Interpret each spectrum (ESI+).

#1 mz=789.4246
70.0655 3
110.0714 34 C5H8N3+
155.0927 29 C6H11N4O+
183.1498 3
211.1440 6 C11H19N2O2+
217.1180 16 C9H17N2O4+
221.1039 3
248.1140 4
249.0983 19 C11H13N4O3+
250.1013 2
266.1248 76
267.1275 10
314.1711 91
315.1740 14
334.1878 3
339.2028 6
345.1673 3
363.1786 3
448.2675 4
476.2614 10
477.2660 3
789.4246 100 C36H57N10O10+ precursor
Which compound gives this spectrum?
Tentative composition C36H57N10O10+. RT 71 s.
Ranked candidates for C36H56N10O10 [M+H]+: 0.08 CC(C)CC(NC(=O)C1CCCN1C(=O)C(CCC(N)=O)NC(=O)C(N)Cc1cnc[nH]1)C(=O)N1CCCC1C(=O)N1CCCC1C(=O)NC(C(=O)O)C(C)O (in silico); 0.03 CCC(C)C(NC(=O)C1CCCN1C(=O)C(CCC(N)=O)NC(=O)C(N)Cc1cnc[nH]1)C(=O)N1CCCC1C(=O)N1CCCC1C(=O)NC(C(=O)O)C(C)O (in silico); 0.89 other

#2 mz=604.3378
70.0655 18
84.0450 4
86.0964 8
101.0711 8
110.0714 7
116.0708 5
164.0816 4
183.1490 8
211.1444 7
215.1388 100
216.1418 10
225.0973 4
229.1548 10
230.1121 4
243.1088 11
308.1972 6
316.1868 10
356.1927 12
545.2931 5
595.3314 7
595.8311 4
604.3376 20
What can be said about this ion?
Low-mass fragments fit 110.0714 C5H8N3+, 101.0711 C4H9N2O+, 86.0964 C5H12N+, 70.0655 C4H8N+. No formula scored well. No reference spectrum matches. RT 276 s.

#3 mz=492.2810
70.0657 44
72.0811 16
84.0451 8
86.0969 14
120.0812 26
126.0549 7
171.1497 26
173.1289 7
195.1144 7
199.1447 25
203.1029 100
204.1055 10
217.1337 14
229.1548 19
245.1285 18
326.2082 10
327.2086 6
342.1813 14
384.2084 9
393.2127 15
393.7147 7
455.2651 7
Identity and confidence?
Low-mass fragments fit 173.1289 C8H17N2O2+, 171.1497 C9H19N2O+, 126.0549 C6H8NO2+, 120.0812 C8H10N+, 86.0969 C5H12N+, 84.0451 C4H6NO+, 72.0811 C4H10N+, 70.0657 C4H8N+. Formula candidates: C24H38N5O6+ (86% of fragment height). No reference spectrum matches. RT 311 s.

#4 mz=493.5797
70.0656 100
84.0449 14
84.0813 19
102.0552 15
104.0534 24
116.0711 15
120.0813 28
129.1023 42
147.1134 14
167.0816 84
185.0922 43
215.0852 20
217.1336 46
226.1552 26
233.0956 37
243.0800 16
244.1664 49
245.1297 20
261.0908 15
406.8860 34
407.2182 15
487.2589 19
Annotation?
Low-mass fragments fit 167.0816 C8H11N2O2+, 129.1023 C6H13N2O+, 120.0813 C8H10N+, 116.0711 C5H10NO2+, 102.0552 C4H8NO2+, 84.0813 C5H10N+, 84.0449 C4H6NO+, 70.0656 C4H8N+. No formula scored well. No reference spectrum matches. RT 298 s.

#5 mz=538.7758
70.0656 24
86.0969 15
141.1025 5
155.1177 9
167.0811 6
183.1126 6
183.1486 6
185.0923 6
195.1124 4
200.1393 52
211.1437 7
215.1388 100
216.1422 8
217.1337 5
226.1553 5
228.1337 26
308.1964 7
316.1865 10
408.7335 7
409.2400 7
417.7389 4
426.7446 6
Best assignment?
Low-mass fragments fit 141.1025 C7H13N2O+, 86.0969 C5H12N+, 70.0656 C4H8N+. No formula scored well. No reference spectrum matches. RT 271 s.

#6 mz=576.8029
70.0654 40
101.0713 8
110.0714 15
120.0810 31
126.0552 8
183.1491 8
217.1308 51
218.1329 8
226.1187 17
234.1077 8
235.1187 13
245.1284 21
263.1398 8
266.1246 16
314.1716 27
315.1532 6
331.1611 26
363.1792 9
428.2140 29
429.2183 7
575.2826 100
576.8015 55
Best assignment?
Low-mass fragments fit 126.0552 C6H8NO2+, 120.0810 C8H10N+, 110.0714 C5H8N3+, 101.0713 C4H9N2O+, 70.0654 C4H8N+. No formula scored well. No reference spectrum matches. RT 131 s.

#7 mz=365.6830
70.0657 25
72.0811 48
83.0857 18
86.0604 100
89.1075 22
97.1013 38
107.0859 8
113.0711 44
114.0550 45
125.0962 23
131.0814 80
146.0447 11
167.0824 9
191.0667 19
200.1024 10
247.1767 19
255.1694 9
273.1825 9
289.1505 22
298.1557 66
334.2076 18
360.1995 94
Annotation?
Low-mass fragments fit 131.0814 C5H11N2O2+, 125.0962 C8H13O+, 114.0550 C5H8NO2+, 113.0711 C5H9N2O+, 107.0859 C8H11+, 97.1013 C7H13+, 89.1075 C4H13N2+, 86.0604 C4H8NO+, 83.0857 C6H11+, 72.0811 C4H10N+, 70.0657 C4H8N+. No formula scored well. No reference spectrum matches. RT 175 s.

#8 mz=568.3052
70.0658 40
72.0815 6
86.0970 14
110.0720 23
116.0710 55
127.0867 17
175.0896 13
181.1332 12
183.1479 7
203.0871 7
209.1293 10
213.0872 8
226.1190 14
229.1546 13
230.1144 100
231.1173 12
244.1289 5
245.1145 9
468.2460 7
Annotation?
Low-mass fragments fit 127.0867 C6H11N2O+, 116.0710 C5H10NO2+, 86.0970 C5H12N+, 72.0815 C4H10N+, 70.0658 C4H8N+. Formula candidates: C28H46N3O7S+ (93% of fragment height). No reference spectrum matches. RT 335 s.

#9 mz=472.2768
70.0656 80 C4H8N+
72.0811 10 C4H10N+
86.0966 14 C5H12N+
116.0710 35 C5H10NO2+
120.0811 31 C8H10N+
127.0865 38 C6H11N2O+
155.0815 64 C7H11N2O2+
169.1334 82 C9H17N2O+
170.1367 8
197.1292 19 C10H17N2O2+
210.0796 49 C13H10N2O+•
226.1553 13 C11H20N3O2+
229.1544 12 C11H21N2O3+
263.1386 64 C14H19N2O3+
268.1656 9 C13H22N3O3+
302.1709 45 C13H24N3O5+ (loss of C8H14N2O2)
339.2388 31
359.1925 11 C15H27N4O6+ (loss of C6H11NO)
367.2343 48 C18H31N4O4+ (loss of C3H7NO3)
368.2373 9
369.2043 21
472.2763 100 C21H38N5O7+ precursor
What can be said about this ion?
Likely formula C21H37N5O7 ([M+H]+, ion C21H38N5O7+). RT 132 s.
Ranked candidates for C21H37N5O7 [M+H]+: 0.07 CC(C)CC(N)C(=O)NCC(=O)N1CCCC1C(=O)NC(C(=O)NC(CO)C(=O)O)C(C)C (in silico); 0.05 CCC(C)C(N)C(=O)NCC(=O)N1CCCC1C(=O)NC(C(=O)NC(CO)C(=O)O)C(C)C (in silico); 0.88 other

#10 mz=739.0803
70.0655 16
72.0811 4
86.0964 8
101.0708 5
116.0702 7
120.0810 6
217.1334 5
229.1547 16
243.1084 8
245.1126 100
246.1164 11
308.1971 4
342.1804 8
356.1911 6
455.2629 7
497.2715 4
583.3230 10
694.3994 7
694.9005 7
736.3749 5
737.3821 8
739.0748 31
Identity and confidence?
Low-mass fragments fit 120.0810 C8H10N+, 116.0702 C5H10NO2+, 101.0708 C4H9N2O+, 86.0964 C5H12N+, 70.0655 C4H8N+. No formula scored well. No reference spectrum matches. RT 413 s.

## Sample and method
Species: Burkholderia
Mass spectrometer: impact
Sample: medium: LB; extract: solid-phase extraction; time: 24 h
Project: Burkholderia trimethoprim LB
Keywords: Burkholderia, Trimethoprim
